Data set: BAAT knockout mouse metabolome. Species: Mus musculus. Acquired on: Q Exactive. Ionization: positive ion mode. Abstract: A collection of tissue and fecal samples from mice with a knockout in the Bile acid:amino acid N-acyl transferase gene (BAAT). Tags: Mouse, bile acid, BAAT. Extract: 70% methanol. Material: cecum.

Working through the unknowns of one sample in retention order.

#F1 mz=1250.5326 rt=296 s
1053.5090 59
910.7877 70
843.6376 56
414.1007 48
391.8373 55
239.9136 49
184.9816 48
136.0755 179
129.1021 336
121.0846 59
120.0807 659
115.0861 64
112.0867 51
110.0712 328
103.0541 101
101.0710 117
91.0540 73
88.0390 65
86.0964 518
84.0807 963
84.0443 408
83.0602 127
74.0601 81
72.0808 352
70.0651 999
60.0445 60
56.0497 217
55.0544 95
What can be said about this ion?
Low-mass fragments fit 136.0755 C8H10NO+, 129.1021 C6H13N2O+, 120.0807 C8H10N+, 115.0861 C5H11N2O+, 112.0867 C5H10N3+, 110.0712 C5H8N3+, 103.0541 C8H7+, 101.0710 C4H9N2O+, 91.0540 C7H7+, 88.0390 C3H6NO2+, 86.0964 C5H12N+, 84.0807 C5H10N+, 84.0443 C4H6NO+, 83.0602 C4H7N2+, 74.0601 C3H8NO+, 72.0808 C4H10N+, 70.0651 C4H8N+, 60.0445 C2H6NO+, 56.0497 C3H6N+, 55.0544 C4H7+. Commonly read as 136.0755 (tyrosine immonium), 120.0807 (phenylalanine immonium), 110.0712 (histidine immonium), though other structures fit.

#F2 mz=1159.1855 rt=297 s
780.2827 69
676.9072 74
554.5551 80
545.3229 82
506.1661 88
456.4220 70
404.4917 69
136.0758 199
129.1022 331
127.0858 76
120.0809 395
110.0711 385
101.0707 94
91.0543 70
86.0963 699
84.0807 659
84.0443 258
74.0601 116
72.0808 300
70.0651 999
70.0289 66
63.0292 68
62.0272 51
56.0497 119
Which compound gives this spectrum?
Low-mass fragments fit 136.0758 C8H10NO+, 129.1022 C6H13N2O+, 120.0809 C8H10N+, 110.0711 C5H8N3+, 101.0707 C4H9N2O+, 91.0543 C7H7+, 86.0963 C5H12N+, 84.0807 C5H10N+, 84.0443 C4H6NO+, 74.0601 C3H8NO+, 72.0808 C4H10N+, 70.0651 C4H8N+, 70.0289 C3H4NO+, 56.0497 C3H6N+. Commonly read as 136.0758 (tyrosine immonium), 120.0809 (phenylalanine immonium), 110.0711 (histidine immonium), though other structures fit.

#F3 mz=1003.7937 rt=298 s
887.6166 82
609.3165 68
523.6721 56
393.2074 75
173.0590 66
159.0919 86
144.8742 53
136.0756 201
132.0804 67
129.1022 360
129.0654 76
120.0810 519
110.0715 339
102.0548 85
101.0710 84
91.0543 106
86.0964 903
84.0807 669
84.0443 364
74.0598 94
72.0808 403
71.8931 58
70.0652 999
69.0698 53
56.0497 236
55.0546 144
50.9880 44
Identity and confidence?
Low-mass fragments fit 159.0919 C10H11N2+, 136.0756 C8H10NO+, 132.0804 C9H10N+, 129.1022 C6H13N2O+, 129.0654 C5H9N2O2+, 120.0810 C8H10N+, 110.0715 C5H8N3+, 102.0548 C4H8NO2+, 101.0710 C4H9N2O+, 91.0543 C7H7+, 86.0964 C5H12N+, 84.0807 C5H10N+, 84.0443 C4H6NO+, 74.0598 C3H8NO+, 72.0808 C4H10N+, 70.0652 C4H8N+, 69.0698 C5H9+, 56.0497 C3H6N+, 55.0546 C4H7+. Commonly read as 136.0756 (tyrosine immonium), 120.0810 (phenylalanine immonium), 110.0715 (histidine immonium), though other structures fit.

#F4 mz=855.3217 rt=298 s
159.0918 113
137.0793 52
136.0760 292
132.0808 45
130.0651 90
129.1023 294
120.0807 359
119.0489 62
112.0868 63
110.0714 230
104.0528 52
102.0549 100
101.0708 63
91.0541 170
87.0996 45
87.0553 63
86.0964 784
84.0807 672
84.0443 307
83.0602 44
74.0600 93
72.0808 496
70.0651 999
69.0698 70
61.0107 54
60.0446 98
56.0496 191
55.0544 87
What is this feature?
Low-mass fragments fit 159.0918 C10H11N2+, 136.0760 C8H10NO+, 130.0651 C9H8N+, 129.1023 C6H13N2O+, 120.0807 C8H10N+, 112.0868 C5H10N3+, 110.0714 C5H8N3+, 102.0549 C4H8NO2+, 101.0708 C4H9N2O+, 91.0541 C7H7+, 87.0553 C3H7N2O+, 86.0964 C5H12N+, 84.0807 C5H10N+, 84.0443 C4H6NO+, 74.0600 C3H8NO+, 72.0808 C4H10N+, 70.0651 C4H8N+, 69.0698 C5H9+, 60.0446 C2H6NO+, 56.0496 C3H6N+, 55.0544 C4H7+. Commonly read as 136.0760 (tyrosine immonium), 120.0807 (phenylalanine immonium), 110.0714 (histidine immonium), though other structures fit.

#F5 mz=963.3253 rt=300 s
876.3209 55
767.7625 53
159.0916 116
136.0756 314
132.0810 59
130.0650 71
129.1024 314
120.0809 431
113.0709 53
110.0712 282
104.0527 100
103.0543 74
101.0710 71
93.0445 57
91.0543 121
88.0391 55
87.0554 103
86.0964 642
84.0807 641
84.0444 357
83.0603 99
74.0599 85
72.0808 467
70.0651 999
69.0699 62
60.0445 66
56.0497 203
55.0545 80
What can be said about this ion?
Low-mass fragments fit 159.0916 C10H11N2+, 136.0756 C8H10NO+, 132.0810 C9H10N+, 130.0650 C9H8N+, 129.1024 C6H13N2O+, 120.0809 C8H10N+, 113.0709 C5H9N2O+, 110.0712 C5H8N3+, 103.0543 C8H7+, 101.0710 C4H9N2O+, 93.0445 C5H5N2+, 91.0543 C7H7+, 88.0391 C3H6NO2+, 87.0554 C3H7N2O+, 86.0964 C5H12N+, 84.0807 C5H10N+, 84.0444 C4H6NO+, 83.0603 C4H7N2+, 74.0599 C3H8NO+, 72.0808 C4H10N+, 70.0651 C4H8N+, 69.0699 C5H9+, 60.0445 C2H6NO+, 56.0497 C3H6N+, 55.0545 C4H7+. Commonly read as 136.0756 (tyrosine immonium), 120.0809 (phenylalanine immonium), 110.0712 (histidine immonium), though other structures fit.

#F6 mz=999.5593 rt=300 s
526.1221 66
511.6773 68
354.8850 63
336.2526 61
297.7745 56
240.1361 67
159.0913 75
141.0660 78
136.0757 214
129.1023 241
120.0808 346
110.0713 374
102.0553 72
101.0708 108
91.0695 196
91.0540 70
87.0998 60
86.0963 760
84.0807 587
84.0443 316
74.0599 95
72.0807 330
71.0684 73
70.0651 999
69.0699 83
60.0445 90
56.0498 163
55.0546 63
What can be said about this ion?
Low-mass fragments fit 159.0913 C10H11N2+, 141.0660 C6H9N2O2+, 136.0757 C8H10NO+, 129.1023 C6H13N2O+, 120.0808 C8H10N+, 110.0713 C5H8N3+, 102.0553 C4H8NO2+, 101.0708 C4H9N2O+, 91.0540 C7H7+, 86.0963 C5H12N+, 84.0807 C5H10N+, 84.0443 C4H6NO+, 74.0599 C3H8NO+, 72.0807 C4H10N+, 70.0651 C4H8N+, 69.0699 C5H9+, 60.0445 C2H6NO+, 56.0498 C3H6N+, 55.0546 C4H7+. Commonly read as 136.0757 (tyrosine immonium), 120.0808 (phenylalanine immonium), 110.0713 (histidine immonium), though other structures fit.

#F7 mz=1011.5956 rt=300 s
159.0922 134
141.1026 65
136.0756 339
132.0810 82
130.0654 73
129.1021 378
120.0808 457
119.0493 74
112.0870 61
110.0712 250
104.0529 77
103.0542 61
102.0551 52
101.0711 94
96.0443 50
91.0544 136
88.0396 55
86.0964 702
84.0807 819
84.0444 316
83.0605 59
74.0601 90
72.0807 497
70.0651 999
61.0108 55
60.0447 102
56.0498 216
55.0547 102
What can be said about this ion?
Low-mass fragments fit 159.0922 C10H11N2+, 141.1026 C7H13N2O+, 136.0756 C8H10NO+, 132.0810 C9H10N+, 130.0654 C9H8N+, 129.1021 C6H13N2O+, 120.0808 C8H10N+, 112.0870 C5H10N3+, 110.0712 C5H8N3+, 103.0542 C8H7+, 102.0551 C4H8NO2+, 101.0711 C4H9N2O+, 96.0443 C5H6NO+, 91.0544 C7H7+, 88.0396 C3H6NO2+, 86.0964 C5H12N+, 84.0807 C5H10N+, 84.0444 C4H6NO+, 83.0605 C4H7N2+, 74.0601 C3H8NO+, 72.0807 C4H10N+, 70.0651 C4H8N+, 60.0447 C2H6NO+, 56.0498 C3H6N+, 55.0547 C4H7+. Commonly read as 136.0756 (tyrosine immonium), 120.0808 (phenylalanine immonium), 110.0712 (histidine immonium), though other structures fit.

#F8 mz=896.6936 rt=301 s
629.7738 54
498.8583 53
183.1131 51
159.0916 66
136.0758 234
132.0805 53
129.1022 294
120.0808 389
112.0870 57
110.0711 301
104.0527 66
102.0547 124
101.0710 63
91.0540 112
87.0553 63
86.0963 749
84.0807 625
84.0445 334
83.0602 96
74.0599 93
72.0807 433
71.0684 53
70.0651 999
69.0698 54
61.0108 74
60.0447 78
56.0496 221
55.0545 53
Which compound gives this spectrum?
Low-mass fragments fit 159.0916 C10H11N2+, 136.0758 C8H10NO+, 132.0805 C9H10N+, 129.1022 C6H13N2O+, 120.0808 C8H10N+, 112.0870 C5H10N3+, 110.0711 C5H8N3+, 102.0547 C4H8NO2+, 101.0710 C4H9N2O+, 91.0540 C7H7+, 87.0553 C3H7N2O+, 86.0963 C5H12N+, 84.0807 C5H10N+, 84.0445 C4H6NO+, 83.0602 C4H7N2+, 74.0599 C3H8NO+, 72.0807 C4H10N+, 70.0651 C4H8N+, 69.0698 C5H9+, 60.0447 C2H6NO+, 56.0496 C3H6N+, 55.0545 C4H7+. Commonly read as 136.0758 (tyrosine immonium), 120.0808 (phenylalanine immonium), 110.0711 (histidine immonium), though other structures fit.

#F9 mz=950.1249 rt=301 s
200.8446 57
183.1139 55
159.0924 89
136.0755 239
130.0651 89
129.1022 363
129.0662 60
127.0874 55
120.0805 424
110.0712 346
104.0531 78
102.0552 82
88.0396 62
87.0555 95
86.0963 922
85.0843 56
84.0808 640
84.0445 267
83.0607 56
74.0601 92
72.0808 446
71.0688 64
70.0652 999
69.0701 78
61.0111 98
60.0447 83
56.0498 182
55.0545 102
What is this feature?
Low-mass fragments fit 136.0755 C8H10NO+, 130.0651 C9H8N+, 129.1022 C6H13N2O+, 129.0662 C5H9N2O2+, 120.0805 C8H10N+, 110.0712 C5H8N3+, 102.0552 C4H8NO2+, 88.0396 C3H6NO2+, 87.0555 C3H7N2O+, 86.0963 C5H12N+, 84.0808 C5H10N+, 84.0445 C4H6NO+, 83.0607 C4H7N2+, 74.0601 C3H8NO+, 72.0808 C4H10N+, 70.0652 C4H8N+, 69.0701 C5H9+, 60.0447 C2H6NO+, 56.0498 C3H6N+, 55.0545 C4H7+. Commonly read as 136.0755 (tyrosine immonium), 120.0805 (phenylalanine immonium), 110.0712 (histidine immonium), though other structures fit.

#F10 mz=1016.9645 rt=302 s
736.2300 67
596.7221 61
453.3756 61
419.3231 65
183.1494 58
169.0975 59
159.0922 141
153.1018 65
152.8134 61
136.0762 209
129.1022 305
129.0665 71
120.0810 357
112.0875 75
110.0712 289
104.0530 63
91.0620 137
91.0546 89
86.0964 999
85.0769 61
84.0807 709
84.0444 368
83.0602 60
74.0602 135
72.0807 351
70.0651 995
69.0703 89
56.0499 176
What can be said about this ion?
Low-mass fragments fit 169.0975 C8H13N2O2+, 159.0922 C10H11N2+, 136.0762 C8H10NO+, 129.1022 C6H13N2O+, 120.0810 C8H10N+, 110.0712 C5H8N3+, 91.0546 C7H7+, 86.0964 C5H12N+, 84.0807 C5H10N+, 84.0444 C4H6NO+, 83.0602 C4H7N2+, 74.0602 C3H8NO+, 72.0807 C4H10N+, 70.0651 C4H8N+, 69.0703 C5H9+, 56.0499 C3H6N+. Commonly read as 136.0762 (tyrosine immonium), 120.0810 (phenylalanine immonium), 110.0712 (histidine immonium), though other structures fit.

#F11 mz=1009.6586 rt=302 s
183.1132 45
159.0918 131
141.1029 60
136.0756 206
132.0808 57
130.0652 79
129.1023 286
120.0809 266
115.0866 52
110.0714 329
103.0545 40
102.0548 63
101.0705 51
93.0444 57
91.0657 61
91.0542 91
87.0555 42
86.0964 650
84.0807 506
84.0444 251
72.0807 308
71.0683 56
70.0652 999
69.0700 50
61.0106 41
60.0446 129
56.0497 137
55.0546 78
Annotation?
Low-mass fragments fit 159.0918 C10H11N2+, 136.0756 C8H10NO+, 132.0808 C9H10N+, 130.0652 C9H8N+, 129.1023 C6H13N2O+, 120.0809 C8H10N+, 115.0866 C5H11N2O+, 110.0714 C5H8N3+, 102.0548 C4H8NO2+, 101.0705 C4H9N2O+, 93.0444 C5H5N2+, 91.0542 C7H7+, 86.0964 C5H12N+, 84.0807 C5H10N+, 84.0444 C4H6NO+, 72.0807 C4H10N+, 70.0652 C4H8N+, 60.0446 C2H6NO+, 56.0497 C3H6N+, 55.0546 C4H7+. Commonly read as 136.0756 (tyrosine immonium), 120.0809 (phenylalanine immonium), 110.0714 (histidine immonium), though other structures fit.

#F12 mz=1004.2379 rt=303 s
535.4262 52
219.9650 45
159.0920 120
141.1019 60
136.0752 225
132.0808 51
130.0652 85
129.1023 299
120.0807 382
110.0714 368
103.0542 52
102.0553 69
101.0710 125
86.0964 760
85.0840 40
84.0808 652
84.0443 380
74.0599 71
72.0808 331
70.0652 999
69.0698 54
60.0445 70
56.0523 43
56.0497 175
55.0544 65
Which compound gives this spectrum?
Low-mass fragments fit 159.0920 C10H11N2+, 141.1019 C7H13N2O+, 132.0808 C9H10N+, 130.0652 C9H8N+, 129.1023 C6H13N2O+, 120.0807 C8H10N+, 110.0714 C5H8N3+, 103.0542 C8H7+, 102.0553 C4H8NO2+, 101.0710 C4H9N2O+, 86.0964 C5H12N+, 84.0808 C5H10N+, 84.0443 C4H6NO+, 74.0599 C3H8NO+, 72.0808 C4H10N+, 70.0652 C4H8N+, 69.0698 C5H9+, 60.0445 C2H6NO+, 56.0497 C3H6N+, 55.0544 C4H7+. Commonly read as 120.0807 (phenylalanine immonium), 110.0714 (histidine immonium), 86.0964 (leucine or isoleucine immonium), though other structures fit.

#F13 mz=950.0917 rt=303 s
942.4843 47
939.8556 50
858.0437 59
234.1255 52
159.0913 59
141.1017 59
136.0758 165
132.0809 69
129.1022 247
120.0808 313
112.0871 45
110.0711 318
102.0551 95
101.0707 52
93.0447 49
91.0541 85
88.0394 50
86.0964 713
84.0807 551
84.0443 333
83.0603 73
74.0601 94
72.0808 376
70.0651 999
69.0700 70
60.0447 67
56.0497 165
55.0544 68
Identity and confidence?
Low-mass fragments fit 159.0913 C10H11N2+, 136.0758 C8H10NO+, 132.0809 C9H10N+, 129.1022 C6H13N2O+, 120.0808 C8H10N+, 110.0711 C5H8N3+, 102.0551 C4H8NO2+, 101.0707 C4H9N2O+, 91.0541 C7H7+, 86.0964 C5H12N+, 84.0807 C5H10N+, 84.0443 C4H6NO+, 83.0603 C4H7N2+, 74.0601 C3H8NO+, 72.0808 C4H10N+, 70.0651 C4H8N+, 69.0700 C5H9+, 60.0447 C2H6NO+, 56.0497 C3H6N+, 55.0544 C4H7+. Commonly read as 136.0758 (tyrosine immonium), 120.0808 (phenylalanine immonium), 110.0711 (histidine immonium), though other structures fit.

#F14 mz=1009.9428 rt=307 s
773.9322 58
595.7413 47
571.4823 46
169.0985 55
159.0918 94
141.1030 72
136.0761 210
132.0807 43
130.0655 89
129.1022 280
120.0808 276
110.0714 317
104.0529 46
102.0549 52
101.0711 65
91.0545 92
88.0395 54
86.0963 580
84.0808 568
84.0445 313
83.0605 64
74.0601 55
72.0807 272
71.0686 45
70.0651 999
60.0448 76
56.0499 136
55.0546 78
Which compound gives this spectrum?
Low-mass fragments fit 159.0918 C10H11N2+, 136.0761 C8H10NO+, 130.0655 C9H8N+, 129.1022 C6H13N2O+, 120.0808 C8H10N+, 110.0714 C5H8N3+, 102.0549 C4H8NO2+, 101.0711 C4H9N2O+, 91.0545 C7H7+, 88.0395 C3H6NO2+, 86.0963 C5H12N+, 84.0808 C5H10N+, 84.0445 C4H6NO+, 83.0605 C4H7N2+, 74.0601 C3H8NO+, 72.0807 C4H10N+, 70.0651 C4H8N+, 60.0448 C2H6NO+, 56.0499 C3H6N+, 55.0546 C4H7+. Commonly read as 136.0761 (tyrosine immonium), 120.0808 (phenylalanine immonium), 110.0714 (histidine immonium), though other structures fit.

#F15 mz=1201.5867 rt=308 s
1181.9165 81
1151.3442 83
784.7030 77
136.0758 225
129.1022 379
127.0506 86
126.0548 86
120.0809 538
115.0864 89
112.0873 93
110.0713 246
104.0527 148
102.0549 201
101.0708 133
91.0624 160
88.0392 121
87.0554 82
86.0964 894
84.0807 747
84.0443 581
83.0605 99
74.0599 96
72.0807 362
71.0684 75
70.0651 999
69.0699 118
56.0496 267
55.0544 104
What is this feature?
Low-mass fragments fit 136.0758 C8H10NO+, 129.1022 C6H13N2O+, 127.0506 C5H7N2O2+, 126.0548 C6H8NO2+, 120.0809 C8H10N+, 115.0864 C5H11N2O+, 110.0713 C5H8N3+, 102.0549 C4H8NO2+, 101.0708 C4H9N2O+, 88.0392 C3H6NO2+, 87.0554 C3H7N2O+, 86.0964 C5H12N+, 84.0807 C5H10N+, 84.0443 C4H6NO+, 83.0605 C4H7N2+, 74.0599 C3H8NO+, 72.0807 C4H10N+, 70.0651 C4H8N+, 69.0699 C5H9+, 56.0496 C3H6N+, 55.0544 C4H7+. Commonly read as 136.0758 (tyrosine immonium), 120.0809 (phenylalanine immonium), 110.0713 (histidine immonium), though other structures fit.
